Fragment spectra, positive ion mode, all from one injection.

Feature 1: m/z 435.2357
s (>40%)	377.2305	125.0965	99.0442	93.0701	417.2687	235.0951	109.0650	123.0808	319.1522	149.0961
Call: Low-mass fragments fit 149.0961 C10H13O+, 125.0965 C8H13O+, 123.0808 C8H11O+, 109.0650 C7H9O+, 99.0442 C5H7O2+, 93.0701 C7H9+. Ranked ion formulas (unconfirmed): C22H36NaO7+ 0.30. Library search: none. Observed at 4.0 min.

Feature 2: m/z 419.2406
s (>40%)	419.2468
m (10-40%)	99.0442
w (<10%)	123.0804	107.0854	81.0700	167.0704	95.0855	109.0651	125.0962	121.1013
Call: Low-mass fragments fit 125.0962 C8H13O+, 123.0804 C8H11O+, 121.1013 C9H13+, 109.0651 C7H9O+, 107.0854 C8H11+, 99.0442 C5H7O2+, 95.0855 C7H11+, 81.0700 C6H9+. Ranked ion formulas (unconfirmed): C22H36NaO6+ 0.13. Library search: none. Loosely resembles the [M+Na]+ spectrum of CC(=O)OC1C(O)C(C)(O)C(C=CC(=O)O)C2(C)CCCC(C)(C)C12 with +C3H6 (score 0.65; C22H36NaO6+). Observed at 4.0 min.

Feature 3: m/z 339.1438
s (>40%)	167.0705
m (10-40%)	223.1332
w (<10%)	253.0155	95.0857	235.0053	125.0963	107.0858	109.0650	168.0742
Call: Ranked ion formulas (unconfirmed): C17H23O7+ 0.70. The first would be C17H22O7 as [M+H]+. Assuming C17H23O7+: fragments: 223.1332 C13H19O3+, 167.0705 C9H11O3+, 125.0963 C8H13O+, 109.0650 C7H9O+, 107.0858 C8H11+, 95.0857 C7H11+. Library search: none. Observed at 4.1 min.

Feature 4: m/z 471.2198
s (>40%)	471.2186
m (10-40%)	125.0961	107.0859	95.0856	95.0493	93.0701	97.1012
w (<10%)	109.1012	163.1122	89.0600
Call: Low-mass fragments fit 163.1122 C11H15O+, 125.0961 C8H13O+, 109.1012 C8H13+, 107.0859 C8H11+, 97.1012 C7H13+, 95.0856 C7H11+, 95.0493 C6H7O+, 93.0701 C7H9+, 89.0600 C4H9O2+. Formula: undetermined. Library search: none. Observed at 4.0 min.

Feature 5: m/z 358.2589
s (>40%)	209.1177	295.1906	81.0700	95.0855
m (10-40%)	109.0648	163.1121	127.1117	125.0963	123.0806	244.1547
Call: Tentative composition C19H36NO5+. Observed at 4.0 min.
Peaks: 81.0700 = C6H9+ | 95.0855 = C7H11+ | 109.0648 = C7H9O+ | 123.0806 = C8H11O+ | 125.0963 = C8H13O+ | 127.1117 = C8H15O+ | 163.1121 = C11H15O+ | 244.1547 = C12H22NO4+ | 295.1906 = C17H27O4+ (C2H9NO lost)

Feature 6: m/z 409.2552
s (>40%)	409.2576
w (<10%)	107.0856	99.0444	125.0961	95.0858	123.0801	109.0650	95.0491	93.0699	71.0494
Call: Low-mass fragments fit 125.0961 C8H13O+, 123.0801 C8H11O+, 109.0650 C7H9O+, 107.0856 C8H11+, 99.0444 C5H7O2+, 95.0858 C7H11+, 95.0491 C6H7O+, 93.0699 C7H9+, 71.0494 C4H7O+. Ranked ion formulas (unconfirmed): C21H36F3O4+ 0.23; C21H38NaO6+ 0.09. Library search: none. Observed at 4.1 min.

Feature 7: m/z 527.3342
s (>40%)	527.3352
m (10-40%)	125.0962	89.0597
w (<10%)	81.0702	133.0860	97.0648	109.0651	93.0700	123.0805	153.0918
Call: Low-mass fragments fit 133.0860 C6H13O3+, 125.0962 C8H13O+, 123.0805 C8H11O+, 109.0651 C7H9O+, 97.0648 C6H9O+, 93.0700 C7H9+, 89.0597 C4H9O2+, 81.0702 C6H9+. Formula: undetermined. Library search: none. Observed at 4.0 min.

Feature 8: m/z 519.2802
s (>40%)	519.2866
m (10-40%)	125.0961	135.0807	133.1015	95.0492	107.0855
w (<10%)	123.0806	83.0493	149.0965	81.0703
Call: Ranked ion formulas (unconfirmed): C25H43O11+ 0.87. Assuming C25H43O11+: main product ions: 149.0965 C10H13O+, 135.0807 C9H11O+, 133.1015 C10H13+, 125.0961 C8H13O+, 123.0806 C8H11O+, 107.0855 C8H11+, 95.0492 C6H7O+, 83.0493 C5H7O+, 81.0703 C6H9+. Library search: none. Observed at 4.0 min.

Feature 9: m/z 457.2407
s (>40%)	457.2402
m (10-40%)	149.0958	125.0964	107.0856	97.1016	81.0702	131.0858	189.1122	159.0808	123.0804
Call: Low-mass fragments fit 149.0958 C10H13O+, 131.0858 C10H11+, 125.0964 C8H13O+, 123.0804 C8H11O+, 107.0856 C8H11+, 97.1016 C7H13+, 81.0702 C6H9+. Formula: undetermined. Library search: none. Observed at 4.1 min.

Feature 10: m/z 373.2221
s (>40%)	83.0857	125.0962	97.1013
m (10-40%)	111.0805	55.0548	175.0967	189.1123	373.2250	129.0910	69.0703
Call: Tentative composition C19H33O7+. Observed at 4.1 min.
Peaks: 55.0548 = C4H7+ | 69.0703 = C5H9+ | 83.0857 = C6H11+ | 97.1013 = C7H13+ | 111.0805 = C7H11O+ | 125.0962 = C8H13O+ | 129.0910 = C7H13O2+ | 175.0967 = C8H15O4+ | 189.1123 = C9H17O4+ | 373.2250 = C19H33O7+ precursor

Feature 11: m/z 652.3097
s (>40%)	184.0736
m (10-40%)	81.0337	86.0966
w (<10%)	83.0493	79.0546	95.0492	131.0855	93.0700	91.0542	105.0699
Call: Low-mass fragments fit 95.0492 C6H7O+, 86.0966 C5H12N+, 83.0493 C5H7O+, 81.0337 C5H5O+, 79.0546 C6H7+. Ranked ion formulas (unconfirmed): C29H51NO13P+ 0.42. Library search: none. Observed at 4.0 min.

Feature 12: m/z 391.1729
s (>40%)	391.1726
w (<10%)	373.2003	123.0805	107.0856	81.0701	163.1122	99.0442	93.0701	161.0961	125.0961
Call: Tentative composition C19H28NaO7+. This scan alone may not settle the call. Observed at 4.1 min.
Peaks: 81.0701 = C6H9+ | 93.0701 = C7H9+ | 99.0442 = C5H7O2+ | 107.0856 = C8H11+ | 123.0805 = C8H11O+ | 125.0961 = C8H13O+ | 161.0961 = C11H13O+ | 163.1122 = C11H15O+ | 391.1726 = C19H28NaO7+ precursor

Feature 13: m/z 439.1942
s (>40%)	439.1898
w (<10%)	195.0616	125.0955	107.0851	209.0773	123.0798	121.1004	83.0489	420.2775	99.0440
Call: Low-mass fragments fit 107.0851 C8H11+, 99.0440 C5H7O2+, 83.0489 C5H7O+. Formula: undetermined. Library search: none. Observed at 4.1 min.

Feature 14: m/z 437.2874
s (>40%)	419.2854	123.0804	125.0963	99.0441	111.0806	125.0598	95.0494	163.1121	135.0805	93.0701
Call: Low-mass fragments fit 163.1121 C11H15O+, 135.0805 C9H11O+, 125.0963 C8H13O+, 125.0598 C7H9O2+, 123.0804 C8H11O+, 111.0806 C7H11O+, 99.0441 C5H7O2+, 95.0494 C6H7O+, 93.0701 C7H9+. Formula: undetermined. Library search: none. Observed at 4.0 min.

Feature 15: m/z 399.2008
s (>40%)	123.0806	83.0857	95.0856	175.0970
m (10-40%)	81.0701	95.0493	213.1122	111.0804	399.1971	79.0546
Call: Tentative composition C20H31O8+. Observed at 4.1 min.
Peaks: 79.0546 = C6H7+ | 81.0701 = C6H9+ | 83.0857 = C6H11+ | 95.0493 = C6H7O+ | 95.0856 = C7H11+ | 111.0804 = C7H11O+ | 123.0806 = C8H11O+ | 175.0970 = C8H15O4+ | 213.1122 = C11H17O4+ | 399.1971 = C20H31O8+ precursor

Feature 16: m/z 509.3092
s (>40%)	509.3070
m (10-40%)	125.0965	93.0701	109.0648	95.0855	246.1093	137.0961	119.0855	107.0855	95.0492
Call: Low-mass fragments fit 137.0961 C9H13O+, 125.0965 C8H13O+, 119.0855 C9H11+, 109.0648 C7H9O+, 107.0855 C8H11+, 95.0855 C7H11+, 95.0492 C6H7O+, 93.0701 C7H9+. Ranked ion formulas (unconfirmed): C28H45O8+ 0.20. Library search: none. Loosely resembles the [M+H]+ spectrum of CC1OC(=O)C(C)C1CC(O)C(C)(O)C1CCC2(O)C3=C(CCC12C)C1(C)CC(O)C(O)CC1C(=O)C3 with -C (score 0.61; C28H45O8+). Observed at 4.0 min.

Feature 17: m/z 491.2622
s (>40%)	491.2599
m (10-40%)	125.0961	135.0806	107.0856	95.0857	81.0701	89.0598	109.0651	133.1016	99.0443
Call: Tentative composition C25H40NaO8+. This scan alone may not settle the call. Observed at 4.1 min.
Peaks: 81.0701 = C6H9+ | 89.0598 = C4H9O2+ | 95.0857 = C7H11+ | 99.0443 = C5H7O2+ | 107.0856 = C8H11+ | 109.0651 = C7H9O+ | 125.0961 = C8H13O+ | 133.1016 = C10H13+ | 135.0806 = C9H11O+ | 491.2599 = C25H40NaO8+ precursor

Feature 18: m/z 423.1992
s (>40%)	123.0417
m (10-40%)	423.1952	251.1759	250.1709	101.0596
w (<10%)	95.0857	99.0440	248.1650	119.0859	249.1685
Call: Tentative composition C20H32NaO8+. Another ion of the same compound would help confirm this. Observed at 4.0 min.
Peaks: 95.0857 = C7H11+ | 99.0440 = C5H7O2+ | 101.0596 = C5H9O2+ | 119.0859 = C9H11+ | 123.0417 = C5H8NaO2+ | 250.1709 = C19H22+• | 423.1952 = C20H32NaO8+ precursor

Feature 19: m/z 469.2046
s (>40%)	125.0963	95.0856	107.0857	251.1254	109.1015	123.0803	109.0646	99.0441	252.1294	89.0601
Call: Low-mass fragments fit 125.0963 C8H13O+, 123.0803 C8H11O+, 109.1015 C8H13+, 109.0646 C7H9O+, 107.0857 C8H11+, 99.0441 C5H7O2+, 95.0856 C7H11+, 89.0601 C4H9O2+. Ranked ion formulas (unconfirmed): C21H34NaO10+ 0.14. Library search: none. Observed at 4.1 min.

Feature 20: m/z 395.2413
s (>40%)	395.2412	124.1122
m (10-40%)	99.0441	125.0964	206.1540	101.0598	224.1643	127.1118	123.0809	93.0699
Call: Ion C22H35O6+, likely [M+H]+ of C22H34O6; structure open. Observed at 4.1 min.
Peaks: 93.0699 = C7H9+ | 99.0441 = C5H7O2+ | 101.0598 = C5H9O2+ | 123.0809 = C8H11O+ | 125.0964 = C8H13O+ | 127.1118 = C8H15O+ | 395.2412 = C22H35O6+ precursor

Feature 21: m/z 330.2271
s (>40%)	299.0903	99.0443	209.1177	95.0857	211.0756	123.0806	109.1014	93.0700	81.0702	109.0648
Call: Ion formula C17H32NO5+; adduct and structure open. This scan alone may not settle the call. Observed at 4.0 min.
Peaks: 81.0702 = C6H9+ | 93.0700 = C7H9+ | 95.0857 = C7H11+ | 99.0443 = C5H7O2+ | 109.0648 = C7H9O+ | 109.1014 = C8H13+ | 123.0806 = C8H11O+

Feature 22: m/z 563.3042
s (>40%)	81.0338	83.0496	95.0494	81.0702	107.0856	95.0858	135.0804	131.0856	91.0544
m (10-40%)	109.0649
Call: Ion C25H48NaO12+, likely [M+Na]+ of C25H48O12; structure open. Another ion of the same compound would help confirm this. Observed at 4.0 min.
Peaks: 81.0338 = C5H5O+ | 81.0702 = C6H9+ | 83.0496 = C5H7O+ | 91.0544 = C7H7+ | 95.0494 = C6H7O+ | 95.0858 = C7H11+ | 107.0856 = C8H11+ | 109.0649 = C7H9O+ | 131.0856 = C10H11+ | 135.0804 = C9H11O+

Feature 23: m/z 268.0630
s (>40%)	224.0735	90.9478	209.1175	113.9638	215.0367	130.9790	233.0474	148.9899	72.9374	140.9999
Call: Likely iron adduct ion: FeC11H18NO3+. Observed at 4.0 min.

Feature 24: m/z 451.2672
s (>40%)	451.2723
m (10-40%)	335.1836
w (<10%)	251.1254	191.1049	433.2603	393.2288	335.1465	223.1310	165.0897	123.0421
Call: Ranked ion formulas (unconfirmed): C23H40NaO7+ 0.20. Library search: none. Observed at 4.0 min.

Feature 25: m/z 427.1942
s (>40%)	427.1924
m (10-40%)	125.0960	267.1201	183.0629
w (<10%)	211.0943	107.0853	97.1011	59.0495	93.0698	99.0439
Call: Tentative composition C19H32NaO9+. This scan alone may not settle the call. Observed at 4.1 min.
Peaks: 59.0495 = C3H7O+ | 93.0698 = C7H9+ | 97.1011 = C7H13+ | 99.0439 = C5H7O2+ | 107.0853 = C8H11+ | 125.0960 = C8H13O+ | 183.0629 = C7H12NaO4+ | 211.0943 = C9H16NaO4+ | 267.1201 = C12H20NaO5+ | 427.1924 = C19H32NaO9+ precursor

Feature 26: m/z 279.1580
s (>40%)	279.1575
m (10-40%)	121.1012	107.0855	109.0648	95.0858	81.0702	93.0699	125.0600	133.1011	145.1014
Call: Mass differences fit C6H10O4 to 133.1011. Ranked ion formulas (unconfirmed): C16H23O4+ 0.69. Assuming C16H23O4+: peaks explained: 145.1014 C11H13+, 133.1011 C10H13+, 125.0600 C7H9O2+, 121.1012 C9H13+, 109.0648 C7H9O+, 107.0855 C8H11+, 95.0858 C7H11+, 93.0699 C7H9+, 81.0702 C6H9+. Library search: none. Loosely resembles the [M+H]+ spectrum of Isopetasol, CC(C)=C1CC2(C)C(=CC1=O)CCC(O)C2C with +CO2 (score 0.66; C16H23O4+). Observed at 4.1 min.

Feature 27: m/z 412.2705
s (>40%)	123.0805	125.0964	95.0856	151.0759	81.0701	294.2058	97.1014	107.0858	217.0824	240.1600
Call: Ranked ion formulas (unconfirmed): C22H38NO6+ 0.68. The first would be C22H37NO6 as [M+H]+. Assuming C22H38NO6+: peaks explained: 294.2058 C17H28NO3+, 240.1600 C13H22NO3+, 151.0759 C9H11O2+, 125.0964 C8H13O+, 123.0805 C8H11O+, 107.0858 C8H11+, 97.1014 C7H13+, 95.0856 C7H11+, 81.0701 C6H9+. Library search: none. Observed at 4.0 min.

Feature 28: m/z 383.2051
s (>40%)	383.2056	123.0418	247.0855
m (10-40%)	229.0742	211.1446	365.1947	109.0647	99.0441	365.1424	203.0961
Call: Mass differences fit H2O to 365.1947. Low-mass fragments fit 109.0647 C7H9O+, 99.0441 C5H7O2+. Formula: undetermined. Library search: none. Observed at 3.9 min.

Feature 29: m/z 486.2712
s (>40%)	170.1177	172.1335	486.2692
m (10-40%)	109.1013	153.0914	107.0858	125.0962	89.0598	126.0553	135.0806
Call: Low-mass fragments fit 172.1335 C9H18NO2+, 170.1177 C9H16NO2+, 153.0914 C9H13O2+, 135.0806 C9H11O+, 126.0553 C6H8NO2+, 125.0962 C8H13O+, 109.1013 C8H13+, 107.0858 C8H11+, 89.0598 C4H9O2+. Formula: undetermined. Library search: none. Observed at 4.1 min.

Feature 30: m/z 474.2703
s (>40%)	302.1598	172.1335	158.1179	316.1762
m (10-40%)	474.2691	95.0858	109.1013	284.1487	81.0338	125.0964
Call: Tentative composition C23H40NO9+. Another ion of the same compound would help confirm this. Observed at 4.0 min.
Peaks: 81.0338 = C5H5O+ | 95.0858 = C7H11+ | 109.1013 = C8H13+ | 125.0964 = C8H13O+ | 158.1179 = C8H16NO2+ | 172.1335 = C9H18NO2+ | 284.1487 = C14H22NO5+ | 302.1598 = C14H24NO6+ | 316.1762 = C15H26NO6+ | 474.2691 = C23H40NO9+ precursor

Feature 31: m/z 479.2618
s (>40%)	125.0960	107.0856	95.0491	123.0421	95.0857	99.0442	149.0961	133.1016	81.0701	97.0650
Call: Low-mass fragments fit 149.0961 C10H13O+, 133.1016 C10H13+, 125.0960 C8H13O+, 107.0856 C8H11+, 99.0442 C5H7O2+, 97.0650 C6H9O+, 95.0857 C7H11+, 95.0491 C6H7O+, 81.0701 C6H9+. Ranked ion formulas (unconfirmed): C24H40NaO8+ 0.11; C26H39O8+ 0.11. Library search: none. Observed at 4.1 min.

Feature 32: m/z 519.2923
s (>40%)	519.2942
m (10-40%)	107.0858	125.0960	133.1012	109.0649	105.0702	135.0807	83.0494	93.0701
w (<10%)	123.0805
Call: Low-mass fragments fit 135.0807 C9H11O+, 133.1012 C10H13+, 125.0960 C8H13O+, 123.0805 C8H11O+, 109.0649 C7H9O+, 107.0858 C8H11+, 105.0702 C8H9+, 93.0701 C7H9+, 83.0494 C5H7O+. Formula: undetermined. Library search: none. Observed at 4.0 min.

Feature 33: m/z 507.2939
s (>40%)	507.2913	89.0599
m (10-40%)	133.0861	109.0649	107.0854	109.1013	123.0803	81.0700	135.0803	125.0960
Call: Low-mass fragments fit 135.0803 C9H11O+, 133.0861 C6H13O3+, 125.0960 C8H13O+, 123.0803 C8H11O+, 109.1013 C8H13+, 109.0649 C7H9O+, 107.0854 C8H11+, 89.0599 C4H9O2+, 81.0700 C6H9+. Ranked ion formulas (unconfirmed): C28H43O8+ 0.50. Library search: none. Observed at 4.1 min.

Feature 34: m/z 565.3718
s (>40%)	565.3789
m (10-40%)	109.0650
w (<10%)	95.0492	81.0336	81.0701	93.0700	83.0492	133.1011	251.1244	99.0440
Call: Low-mass fragments fit 133.1011 C10H13+, 109.0650 C7H9O+, 99.0440 C5H7O2+, 95.0492 C6H7O+, 93.0700 C7H9+, 83.0492 C5H7O+, 81.0701 C6H9+, 81.0336 C5H5O+. Formula: undetermined. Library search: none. Observed at 4.1 min.

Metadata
MS platform: Q Exactive
Method: C18 RP-UHPLC Q Exactive positive
Run type: blank
Title: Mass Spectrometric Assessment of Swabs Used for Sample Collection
Keywords: Swab, metabolomics, GNPS, feces
Repository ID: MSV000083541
